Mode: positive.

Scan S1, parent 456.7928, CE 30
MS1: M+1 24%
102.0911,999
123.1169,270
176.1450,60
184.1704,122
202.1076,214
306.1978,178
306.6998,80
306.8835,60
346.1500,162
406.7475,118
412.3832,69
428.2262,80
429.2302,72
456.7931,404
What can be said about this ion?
By mass alone: 123.1169 C9H15+, 102.0911 C5H12NO+. RT = 0.9 min

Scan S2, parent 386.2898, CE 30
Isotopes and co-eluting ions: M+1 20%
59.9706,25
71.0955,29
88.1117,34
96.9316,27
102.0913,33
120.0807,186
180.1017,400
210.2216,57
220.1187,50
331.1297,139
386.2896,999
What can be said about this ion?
Fragments: 210.2216 C14H28N+, 180.1017 C10H14NO2+, 120.0807 C8H10N+, 88.1117 C5H14N+. Best ion formula, uncertain: C21H40NO5+. (p = 0.54). RT = 0.8 min

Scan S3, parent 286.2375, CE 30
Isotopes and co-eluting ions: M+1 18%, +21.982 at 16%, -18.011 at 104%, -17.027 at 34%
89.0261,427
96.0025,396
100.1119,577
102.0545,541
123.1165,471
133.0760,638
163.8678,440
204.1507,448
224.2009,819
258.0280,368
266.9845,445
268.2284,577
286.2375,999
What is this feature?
Best ion formula, uncertain: C16H32NO3+. RT = 0.9 min

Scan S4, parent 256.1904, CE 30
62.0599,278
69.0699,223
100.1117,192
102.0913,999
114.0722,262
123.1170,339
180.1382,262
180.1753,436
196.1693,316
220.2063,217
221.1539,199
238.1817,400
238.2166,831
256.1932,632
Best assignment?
Mass differences fit C2H4O2 to 196.1693. Best ion formula, uncertain: C14H26NO3+. (p = 0.79) The spectrum may be mixed. RT = 0.9 min

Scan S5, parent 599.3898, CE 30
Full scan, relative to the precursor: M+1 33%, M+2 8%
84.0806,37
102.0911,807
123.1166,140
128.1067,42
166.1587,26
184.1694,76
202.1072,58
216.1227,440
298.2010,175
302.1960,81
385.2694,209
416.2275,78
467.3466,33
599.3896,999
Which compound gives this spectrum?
By mass alone: 128.1067 C7H14NO+, 123.1166 C9H15+, 102.0911 C5H12NO+. Formula candidates: C31H55N2O9+, score 0.87. RT = 0.9 min

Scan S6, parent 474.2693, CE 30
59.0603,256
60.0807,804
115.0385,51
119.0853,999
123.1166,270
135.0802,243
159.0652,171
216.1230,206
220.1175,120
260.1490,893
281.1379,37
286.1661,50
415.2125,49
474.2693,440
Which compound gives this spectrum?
By mass alone: 123.1166 C9H15+, 119.0853 C9H11+, 60.0807 C3H10N+. Formula candidates: C23H40NO9+, score 0.75. The spectrum may be mixed. RT = 0.9 min

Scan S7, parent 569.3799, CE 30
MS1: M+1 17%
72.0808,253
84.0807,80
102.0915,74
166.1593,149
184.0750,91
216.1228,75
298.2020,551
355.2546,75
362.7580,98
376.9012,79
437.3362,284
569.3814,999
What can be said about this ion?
Mass differences fit C5H8O4 to 437.3362. By mass alone: 102.0915 C5H12NO+, 84.0807 C5H10N+, 72.0808 C4H10N+. RT = 0.8 min

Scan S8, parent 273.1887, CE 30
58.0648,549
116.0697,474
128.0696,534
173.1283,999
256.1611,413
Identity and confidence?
Mass differences fit NH3 to 256.1611. Best ion formula, uncertain: C14H26NO4+. The selected precursor is its M+1 isotope peak. (p = 0.82) The spectrum may be mixed. RT = 0.8 min

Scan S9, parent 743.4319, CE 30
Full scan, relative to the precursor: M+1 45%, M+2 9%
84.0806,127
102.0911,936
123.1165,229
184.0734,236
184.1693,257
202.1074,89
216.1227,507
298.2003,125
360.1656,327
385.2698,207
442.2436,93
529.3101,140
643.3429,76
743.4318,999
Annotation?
By mass alone: 123.1165 C9H15+, 102.0911 C5H12NO+, 84.0806 C5H10N+. RT = 0.9 min

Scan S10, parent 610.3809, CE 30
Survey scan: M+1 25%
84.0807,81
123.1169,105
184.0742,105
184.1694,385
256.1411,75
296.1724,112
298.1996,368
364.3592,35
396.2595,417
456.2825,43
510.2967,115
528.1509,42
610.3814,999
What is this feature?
Best ion formula, uncertain: C26H58NO14+. The selected precursor is its M+2 isotope peak. RT = 0.9 min

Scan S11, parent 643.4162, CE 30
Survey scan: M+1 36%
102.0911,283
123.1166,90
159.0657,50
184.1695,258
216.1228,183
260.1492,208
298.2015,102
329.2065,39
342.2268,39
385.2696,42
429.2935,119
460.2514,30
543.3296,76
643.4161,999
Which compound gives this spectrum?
By mass alone: 123.1166 C9H15+, 102.0911 C5H12NO+. RT = 0.8 min

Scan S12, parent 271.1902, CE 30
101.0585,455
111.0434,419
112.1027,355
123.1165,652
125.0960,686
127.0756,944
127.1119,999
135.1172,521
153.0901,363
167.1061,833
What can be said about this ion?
Assigned ions: 167.1061 C10H15O2+, 135.1172 C10H15+, 127.1119 C8H15O+, 127.0756 C7H11O2+, 125.0960 C8H13O+, 123.1165 C9H15+. Best ion formula, uncertain: C15H27O4+. (p = 0.84) The spectrum may be mixed. RT = 0.9 min

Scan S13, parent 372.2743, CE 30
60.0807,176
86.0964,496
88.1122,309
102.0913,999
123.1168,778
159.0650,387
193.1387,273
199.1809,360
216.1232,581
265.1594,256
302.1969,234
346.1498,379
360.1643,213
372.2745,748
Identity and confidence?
Fragment formulas: 123.1168 C9H15+, 102.0913 C5H12NO+. Best ion formula, uncertain: C20H38NO5+. (p = 0.67) The spectrum may be mixed. RT = 0.9 min

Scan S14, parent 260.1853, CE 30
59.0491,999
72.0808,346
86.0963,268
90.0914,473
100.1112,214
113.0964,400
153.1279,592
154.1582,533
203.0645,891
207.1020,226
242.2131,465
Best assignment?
By mass alone: 154.1582 C10H20N+, 90.0914 C4H12NO+, 59.0491 C3H7O+. The spectrum may be mixed. RT = 0.9 min

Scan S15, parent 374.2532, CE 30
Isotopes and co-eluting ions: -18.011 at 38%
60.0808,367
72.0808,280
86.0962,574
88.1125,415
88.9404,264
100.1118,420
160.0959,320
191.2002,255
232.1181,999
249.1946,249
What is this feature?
Best ion formula, uncertain: C19H36NO6+. This scan alone may not settle the call. (p = 0.71). RT = 0.8 min.
Candidates for C19H35NO6 [M+H]+, with the chance of each: 0.11 Dodecanedioylcarnitine, C[N+](C)(C)C(CCC(=O)[O-])OC(=O)CCCCCCCCCCC(=O)O; 0.89 none of these

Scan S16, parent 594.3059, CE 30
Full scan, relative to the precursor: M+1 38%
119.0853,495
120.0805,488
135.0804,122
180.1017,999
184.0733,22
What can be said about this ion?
Formula candidates: C34H44NO8+, score 0.84. If C34H44NO8+: main product ions: 180.1017 C10H14NO2+, 119.0853 C9H11+. RT = 0.8 min

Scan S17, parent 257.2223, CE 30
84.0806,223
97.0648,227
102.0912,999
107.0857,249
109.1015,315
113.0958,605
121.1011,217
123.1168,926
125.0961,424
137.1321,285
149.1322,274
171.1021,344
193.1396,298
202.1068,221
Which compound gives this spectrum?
By mass alone: 123.1168 C9H15+, 113.0958 C7H13O+, 102.0912 C5H12NO+. Formula candidates: C14H29N2O2+, score 0.45. The spectrum may be mixed. RT = 0.9 min

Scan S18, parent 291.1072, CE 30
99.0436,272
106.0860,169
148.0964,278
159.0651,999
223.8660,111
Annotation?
Mass differences fit C5H8O4 to 159.0651. The ion is C12H19O8+. This scan alone may not settle the call. (p = 0.93) The spectrum may be mixed. RT = 0.8 min

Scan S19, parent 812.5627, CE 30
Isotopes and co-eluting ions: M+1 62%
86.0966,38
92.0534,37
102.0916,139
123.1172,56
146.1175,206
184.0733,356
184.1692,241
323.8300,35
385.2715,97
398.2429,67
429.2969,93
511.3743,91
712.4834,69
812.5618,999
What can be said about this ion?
By mass alone: 146.1175 C7H16NO2+, 102.0916 C5H12NO+, 86.0966 C5H12N+. RT = 0.9 min

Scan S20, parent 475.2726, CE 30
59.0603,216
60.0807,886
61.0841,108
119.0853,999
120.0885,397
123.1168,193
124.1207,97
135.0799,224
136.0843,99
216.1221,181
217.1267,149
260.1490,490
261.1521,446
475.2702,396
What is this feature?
By mass alone: 135.0799 C9H11O+, 119.0853 C9H11+, 60.0807 C3H10N+. The spectrum may be mixed. RT = 0.9 min

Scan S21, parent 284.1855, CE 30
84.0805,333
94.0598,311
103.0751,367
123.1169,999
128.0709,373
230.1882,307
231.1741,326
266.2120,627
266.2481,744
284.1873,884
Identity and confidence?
Best ion formula, uncertain: C15H26NO4+. This scan alone may not settle the call. The spectrum may be mixed. RT = 0.8 min

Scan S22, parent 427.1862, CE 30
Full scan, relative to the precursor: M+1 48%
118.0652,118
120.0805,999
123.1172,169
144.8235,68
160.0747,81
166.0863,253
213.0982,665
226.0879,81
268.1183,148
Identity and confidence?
By mass alone: 166.0863 C9H12NO2+, 120.0805 C8H10N+, 118.0652 C8H8N+. RT = 0.8 min

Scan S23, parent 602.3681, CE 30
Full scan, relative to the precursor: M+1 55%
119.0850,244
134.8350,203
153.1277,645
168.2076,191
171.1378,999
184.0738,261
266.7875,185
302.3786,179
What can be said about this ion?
By mass alone: 171.1378 C10H19O2+, 119.0850 C9H11+. RT = 0.8 min

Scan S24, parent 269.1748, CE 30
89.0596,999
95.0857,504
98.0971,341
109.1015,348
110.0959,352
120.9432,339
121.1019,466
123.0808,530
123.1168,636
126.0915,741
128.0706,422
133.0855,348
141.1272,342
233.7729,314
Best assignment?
Mass differences fit C6H10O4 to 123.1168. Best ion formula, uncertain: C15H25O4+. This scan alone may not settle the call. (p = 0.85) The spectrum may be mixed. RT = 0.8 min

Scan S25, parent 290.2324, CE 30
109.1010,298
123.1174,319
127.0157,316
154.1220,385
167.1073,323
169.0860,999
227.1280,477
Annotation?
The ion is C15H32NO4+. This ion alone may not settle the call. The spectrum may be mixed. RT = 0.9 min

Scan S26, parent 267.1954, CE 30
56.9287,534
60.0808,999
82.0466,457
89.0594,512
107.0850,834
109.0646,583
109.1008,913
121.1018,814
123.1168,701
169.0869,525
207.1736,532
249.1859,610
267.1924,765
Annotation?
Mass differences fit C2H4O2 to 207.1736. Assigned ions: 109.1008 C8H13+, 107.0850 C8H11+. C16H27O3+; most likely C16H26O3 as [M+H]+. No structure assigned. Likely class: Prenol lipids. (p = 0.72) The spectrum may be mixed. RT = 0.9 min.
Candidates for C16H26O3 [M+H]+, with the chance of each: 0.29 COC(=O)C=C(C)CCC=C(C)CCC1OC1(C)C; 0.12 COC(=O)C1OC1(C)CCC=C(C)CCC=C(C)C; 0.07 [(5Z)-3,6,10-trimethyl-2-oxoundeca-5,9-dien-3-yl] acetate, CC(=O)OC(C)(CC=C(C)CCC=C(C)C)C(C)=O; 0.06 Juvenile hormone II acid, CCC1(C)OC1CCC(C)=CCCC(C)=CC(=O)O; 0.46 none of these

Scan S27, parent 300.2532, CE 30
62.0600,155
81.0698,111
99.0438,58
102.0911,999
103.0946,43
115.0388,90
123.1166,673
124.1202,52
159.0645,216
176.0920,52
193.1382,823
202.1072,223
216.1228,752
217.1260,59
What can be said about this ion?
Best ion formula, uncertain: C17H34NO3+. This scan alone may not settle the call. The spectrum may be mixed. RT = 0.9 min

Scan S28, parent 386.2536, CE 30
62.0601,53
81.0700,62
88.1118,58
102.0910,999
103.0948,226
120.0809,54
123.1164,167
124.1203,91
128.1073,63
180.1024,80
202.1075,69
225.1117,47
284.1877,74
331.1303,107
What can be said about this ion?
By mass alone: 123.1164 C9H15+, 102.0910 C5H12NO+, 81.0700 C6H9+. Formula candidates: C20H36NO6+, score 0.51. The spectrum may be mixed. RT = 0.9 min

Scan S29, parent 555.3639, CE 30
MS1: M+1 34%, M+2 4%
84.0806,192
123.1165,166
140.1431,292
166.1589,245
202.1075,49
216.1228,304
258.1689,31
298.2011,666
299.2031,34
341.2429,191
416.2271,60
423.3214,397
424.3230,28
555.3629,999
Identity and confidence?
Mass differences fit C5H8O4 to 423.3214. C29H51N2O8+; most likely C29H50N2O8 as [M+H]+. No structure assigned. This scan alone may not settle the call. (p = 0.83). RT = 0.8 min

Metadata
Organism: Caenorhabditis elegans
Instrument: Thermo Orbitrap ID-X Tribrid
Genotype: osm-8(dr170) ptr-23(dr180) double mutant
Material: whole worms (day 1 adults)
Method: positive mode lipidomics, C18
Medium: NGM plates with OP50, 51 mM NaCl
Time: day 1 adult
This injection: sample source: C.Elegans tissue
Data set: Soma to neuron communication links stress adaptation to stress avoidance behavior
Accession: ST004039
